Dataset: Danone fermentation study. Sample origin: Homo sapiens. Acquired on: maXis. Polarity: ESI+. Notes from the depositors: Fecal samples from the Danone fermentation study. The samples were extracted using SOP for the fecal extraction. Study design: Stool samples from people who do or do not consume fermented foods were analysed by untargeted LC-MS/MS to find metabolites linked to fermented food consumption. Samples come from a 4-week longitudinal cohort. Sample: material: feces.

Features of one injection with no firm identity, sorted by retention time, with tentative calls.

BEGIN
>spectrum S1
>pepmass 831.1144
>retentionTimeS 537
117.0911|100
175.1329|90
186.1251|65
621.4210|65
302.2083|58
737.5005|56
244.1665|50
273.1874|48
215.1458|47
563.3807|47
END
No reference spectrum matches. No formula scored well. Fragments with one fitting formula: 117.0911 C6H13O2+.

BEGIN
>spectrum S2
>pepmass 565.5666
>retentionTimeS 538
565.5669|100 [C36H73N2O2+ (precursor)]
310.3112|58 [C20H40NO+]
282.2796|54 [C18H36NO+]
299.3062|14 [C18H39N2O+]
327.3378|13 [C20H43N2O+]
309.3278|12
281.2951|12 [C18H37N2+]
311.3142|11
283.2848|10
247.8310|4
END
[M+H]+ of C36H72N2O2; probably N-[2-(hexadecanoylamino)ethyl]octadecanamide, CCCCCCCCCCCCCCCCCC(=O)NCCNC(=O)CCCCCCCCCCCCCCC or a near isomer.
Chance of each structure for C36H72N2O2 [M+H]+: N-[2-(hexadecanoylamino)ethyl]octadecanamide, CCCCCCCCCCCCCCCCCC(=O)NCCNC(=O)CCCCCCCCCCCCCCC, p=72% | none of these, p=28%

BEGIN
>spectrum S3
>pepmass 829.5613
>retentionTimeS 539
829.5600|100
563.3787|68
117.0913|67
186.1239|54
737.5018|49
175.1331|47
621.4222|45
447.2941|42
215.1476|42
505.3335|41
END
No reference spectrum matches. No formula scored well. Fragments with one fitting formula: 117.0913 C6H13O2+.

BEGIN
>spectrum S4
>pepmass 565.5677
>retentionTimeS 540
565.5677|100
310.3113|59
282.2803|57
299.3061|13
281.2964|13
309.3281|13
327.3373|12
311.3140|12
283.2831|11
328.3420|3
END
[M+H]+ of C36H72N2O2; probably N-[2-(hexadecanoylamino)ethyl]octadecanamide, CCCCCCCCCCCCCCCCCC(=O)NCCNC(=O)CCCCCCCCCCCCCCC or a near isomer.

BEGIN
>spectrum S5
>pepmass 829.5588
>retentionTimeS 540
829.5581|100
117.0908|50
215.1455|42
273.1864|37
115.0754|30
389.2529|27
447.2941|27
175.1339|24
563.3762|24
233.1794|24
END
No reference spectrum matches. No formula scored well. Fragments with one fitting formula: 117.0908 C6H13O2+, 115.0754 C6H11O2+.

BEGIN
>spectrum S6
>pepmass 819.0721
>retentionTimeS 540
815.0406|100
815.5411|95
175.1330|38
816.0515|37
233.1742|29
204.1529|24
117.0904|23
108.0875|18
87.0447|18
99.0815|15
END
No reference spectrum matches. No formula scored well.

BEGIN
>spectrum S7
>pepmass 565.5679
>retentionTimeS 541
565.5679|100 [C36H73N2O2+ (precursor)]
282.2801|60 [C18H36NO+]
310.3112|59 [C20H40NO+]
311.3149|14
299.3068|14 [C18H39N2O+]
281.2954|12 [C18H37N2+]
283.2832|12
327.3381|11 [C20H43N2O+]
309.3274|11 [C20H41N2+]
328.3412|3
END
[M+H]+ of C36H72N2O2; probably N-[2-(hexadecanoylamino)ethyl]octadecanamide, CCCCCCCCCCCCCCCCCC(=O)NCCNC(=O)CCCCCCCCCCCCCCC or a near isomer. Class: Fatty Acyls.
Chance of each structure for C36H72N2O2 [M+H]+: N-[2-(hexadecanoylamino)ethyl]octadecanamide, CCCCCCCCCCCCCCCCCC(=O)NCCNC(=O)CCCCCCCCCCCCCCC, p=73% | none of these, p=27%

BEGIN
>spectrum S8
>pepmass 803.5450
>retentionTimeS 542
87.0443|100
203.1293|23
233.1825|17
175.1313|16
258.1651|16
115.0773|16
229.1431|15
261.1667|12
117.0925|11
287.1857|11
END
Tentative composition C48H76NaO8+. This scan alone may not settle the call.

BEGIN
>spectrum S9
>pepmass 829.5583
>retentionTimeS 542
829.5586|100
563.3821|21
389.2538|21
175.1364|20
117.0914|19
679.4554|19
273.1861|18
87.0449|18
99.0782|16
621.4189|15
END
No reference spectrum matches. No formula scored well. Fragments with one fitting formula: 117.0914 C6H13O2+.

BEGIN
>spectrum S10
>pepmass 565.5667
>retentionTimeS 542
565.5670|100 [C36H73N2O2+ (precursor)]
282.2801|60 [C18H36NO+]
310.3109|59 [C20H40NO+]
311.3144|13
309.3270|13 [C20H41N2+]
327.3377|12 [C20H43N2O+]
281.2964|12
299.3063|12 [C18H39N2O+]
283.2848|9
328.3400|3
END
[M+H]+ of C36H72N2O2; probably N-[2-(hexadecanoylamino)ethyl]octadecanamide, CCCCCCCCCCCCCCCCCC(=O)NCCNC(=O)CCCCCCCCCCCCCCC or a near isomer. Class: Fatty Acyls.
Chance of each structure for C36H72N2O2 [M+H]+: N-[2-(hexadecanoylamino)ethyl]octadecanamide, CCCCCCCCCCCCCCCCCC(=O)NCCNC(=O)CCCCCCCCCCCCCCC, p=73% | none of these, p=27%

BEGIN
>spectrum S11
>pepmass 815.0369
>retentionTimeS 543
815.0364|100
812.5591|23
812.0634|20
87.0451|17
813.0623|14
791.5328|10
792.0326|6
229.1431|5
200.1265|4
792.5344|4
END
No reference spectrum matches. No formula scored well.

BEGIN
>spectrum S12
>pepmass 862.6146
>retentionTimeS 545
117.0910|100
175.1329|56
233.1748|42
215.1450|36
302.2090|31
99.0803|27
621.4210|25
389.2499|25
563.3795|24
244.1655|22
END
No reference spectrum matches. No formula scored well. Fragments with one fitting formula: 117.0910 C6H13O2+, 99.0803 C6H11O+.

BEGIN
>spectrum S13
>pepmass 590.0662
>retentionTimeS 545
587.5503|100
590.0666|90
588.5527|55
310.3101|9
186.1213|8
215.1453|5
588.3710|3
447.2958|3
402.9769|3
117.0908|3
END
Reads as inorganic or metal-containing ion.

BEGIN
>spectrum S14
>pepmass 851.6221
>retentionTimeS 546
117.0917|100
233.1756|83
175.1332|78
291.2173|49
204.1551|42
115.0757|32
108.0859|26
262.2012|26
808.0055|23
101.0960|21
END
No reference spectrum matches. No formula scored well. Fragments with one fitting formula: 115.0757 C6H11O2+, 101.0960 C6H13O+.

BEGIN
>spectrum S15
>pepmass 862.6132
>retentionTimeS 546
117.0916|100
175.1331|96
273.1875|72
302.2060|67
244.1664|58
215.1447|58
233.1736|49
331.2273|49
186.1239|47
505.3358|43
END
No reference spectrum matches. No formula scored well. Fragments with one fitting formula: 117.0916 C6H13O2+.

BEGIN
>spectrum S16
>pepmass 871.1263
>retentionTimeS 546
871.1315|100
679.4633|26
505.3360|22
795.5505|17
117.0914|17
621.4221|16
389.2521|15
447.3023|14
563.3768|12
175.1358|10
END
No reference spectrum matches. No formula scored well. Fragments with one fitting formula: 117.0914 C6H13O2+.

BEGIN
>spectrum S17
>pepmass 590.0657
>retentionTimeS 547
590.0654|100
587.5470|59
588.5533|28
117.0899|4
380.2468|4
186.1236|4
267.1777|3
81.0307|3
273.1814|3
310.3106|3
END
Reads as inorganic or metal-containing ion.

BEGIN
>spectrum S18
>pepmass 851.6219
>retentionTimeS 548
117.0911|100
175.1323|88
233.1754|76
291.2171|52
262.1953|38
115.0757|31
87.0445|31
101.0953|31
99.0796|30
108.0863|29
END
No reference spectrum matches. No formula scored well. Fragments with one fitting formula: 117.0911 C6H13O2+, 115.0757 C6H11O2+, 87.0445 C4H7O2+.

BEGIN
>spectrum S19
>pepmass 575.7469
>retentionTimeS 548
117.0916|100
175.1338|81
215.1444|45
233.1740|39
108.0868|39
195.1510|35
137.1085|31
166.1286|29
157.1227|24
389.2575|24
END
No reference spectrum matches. No formula scored well. Fragments with one fitting formula: 157.1227 C9H17O2+, 117.0916 C6H13O2+.

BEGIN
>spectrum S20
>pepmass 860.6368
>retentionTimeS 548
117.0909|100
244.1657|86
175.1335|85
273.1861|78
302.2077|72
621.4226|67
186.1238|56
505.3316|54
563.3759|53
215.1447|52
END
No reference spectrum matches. No formula scored well. Fragments with one fitting formula: 117.0909 C6H13O2+.

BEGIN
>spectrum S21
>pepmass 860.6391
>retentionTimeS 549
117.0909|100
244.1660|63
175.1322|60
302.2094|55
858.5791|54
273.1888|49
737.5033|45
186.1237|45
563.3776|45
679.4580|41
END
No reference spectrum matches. No formula scored well. Fragments with one fitting formula: 117.0909 C6H13O2+.

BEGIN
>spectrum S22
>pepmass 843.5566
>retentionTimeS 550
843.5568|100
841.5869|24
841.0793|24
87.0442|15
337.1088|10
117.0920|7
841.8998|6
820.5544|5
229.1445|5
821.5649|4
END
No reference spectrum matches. No formula scored well. Fragments with one fitting formula: 87.0442 C4H7O2+.

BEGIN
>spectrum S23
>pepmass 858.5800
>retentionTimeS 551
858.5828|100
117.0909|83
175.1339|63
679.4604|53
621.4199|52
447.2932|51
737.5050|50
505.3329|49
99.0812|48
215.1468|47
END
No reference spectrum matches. No formula scored well. Fragments with one fitting formula: 117.0909 C6H13O2+.

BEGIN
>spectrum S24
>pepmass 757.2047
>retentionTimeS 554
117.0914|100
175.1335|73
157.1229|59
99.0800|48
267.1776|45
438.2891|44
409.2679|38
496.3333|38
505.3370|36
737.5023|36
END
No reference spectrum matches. No formula scored well. Fragments with one fitting formula: 117.0914 C6H13O2+.

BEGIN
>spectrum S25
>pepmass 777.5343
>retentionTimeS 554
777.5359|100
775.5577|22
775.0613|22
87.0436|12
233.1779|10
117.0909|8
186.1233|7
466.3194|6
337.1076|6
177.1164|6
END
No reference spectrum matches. No formula scored well. Fragments with one fitting formula: 117.0909 C6H13O2+, 87.0436 C4H7O2+.

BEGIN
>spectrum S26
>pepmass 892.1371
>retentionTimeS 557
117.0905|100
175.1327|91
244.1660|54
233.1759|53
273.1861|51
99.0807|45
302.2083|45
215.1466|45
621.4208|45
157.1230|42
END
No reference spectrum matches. No formula scored well. Fragments with one fitting formula: 99.0807 C6H11O+.

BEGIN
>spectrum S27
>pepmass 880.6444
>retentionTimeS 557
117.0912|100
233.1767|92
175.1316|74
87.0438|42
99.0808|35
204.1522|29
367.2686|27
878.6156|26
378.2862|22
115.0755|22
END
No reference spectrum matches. No formula scored well. Fragments with one fitting formula: 117.0912 C6H13O2+, 115.0755 C6H11O2+, 99.0808 C6H11O+, 87.0438 C4H7O2+.

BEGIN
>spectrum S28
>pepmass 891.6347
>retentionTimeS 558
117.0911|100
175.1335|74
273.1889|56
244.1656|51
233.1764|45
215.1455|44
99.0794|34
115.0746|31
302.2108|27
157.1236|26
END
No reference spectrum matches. No formula scored well. Fragments with one fitting formula: 117.0911 C6H13O2+.

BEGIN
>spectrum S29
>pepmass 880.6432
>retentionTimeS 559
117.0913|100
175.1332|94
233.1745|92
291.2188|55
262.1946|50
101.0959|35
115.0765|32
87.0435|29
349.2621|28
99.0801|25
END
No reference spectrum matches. No formula scored well. Fragments with one fitting formula: 117.0913 C6H13O2+, 101.0959 C6H13O+, 99.0801 C6H11O+, 87.0435 C4H7O2+.

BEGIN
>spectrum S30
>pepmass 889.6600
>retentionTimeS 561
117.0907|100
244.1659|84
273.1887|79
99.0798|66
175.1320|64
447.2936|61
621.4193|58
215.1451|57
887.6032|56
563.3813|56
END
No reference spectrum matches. No formula scored well. Fragments with one fitting formula: 117.0907 C6H13O2+.
